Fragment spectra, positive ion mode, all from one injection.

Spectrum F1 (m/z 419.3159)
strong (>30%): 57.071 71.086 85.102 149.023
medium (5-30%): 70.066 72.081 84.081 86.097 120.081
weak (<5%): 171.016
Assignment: Small ions: 120.081 C8H10N+, 86.097 C5H12N+, 85.102 C6H13+, 84.081 C5H10N+, 72.081 C4H10N+, 71.086 C5H11+, 70.066 C4H8N+, 57.071 C4H9+. RT 2.0 min.

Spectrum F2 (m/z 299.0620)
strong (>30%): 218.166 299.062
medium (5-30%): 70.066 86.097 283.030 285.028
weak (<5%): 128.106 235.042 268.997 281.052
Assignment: Mass differences fit H2O to 281.052. Small ions: 86.097 C5H12N+, 70.066 C4H8N+. RT 2.0 min.

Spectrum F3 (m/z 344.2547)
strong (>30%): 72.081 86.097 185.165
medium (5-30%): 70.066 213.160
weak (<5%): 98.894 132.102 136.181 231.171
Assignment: [M+H]+ of C17H33N3O4; a weak lead is Val-Leu-Ile, CCC(C)C(NC(=O)C(CC(C)C)NC(=O)C(N)C(C)C)C(=O)O or something close to it. RT 2.0 min.
Peaks: m/z 70.066 C4H8N+; m/z 72.081 C4H10N+; m/z 86.097 C5H12N+; m/z 185.165 C10H21N2O+; m/z 213.160 C11H21N2O2+; m/z 231.171 C11H23N2O3+
Possible structures for C17H33N3O4 [M+H]+ (probability): Val-Ile-Ile, CCC(C)C(NC(=O)C(NC(=O)C(N)C(C)C)C(C)CC)C(=O)O (0.06); Val-Ile-Leu, CCC(C)C(NC(=O)C(N)C(C)C)C(=O)NC(CC(C)C)C(=O)O (0.04); Val-Leu-Ile, CCC(C)C(NC(=O)C(CC(C)C)NC(=O)C(N)C(C)C)C(=O)O (0.03); not listed (0.87)

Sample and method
Organisms in the study include: Botrytis cinerea, Bacillus subtilis
Acquired on: Q Exactive HF
Method: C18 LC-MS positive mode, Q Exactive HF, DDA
Dataset: Botrytis-Bacillus - Interaction
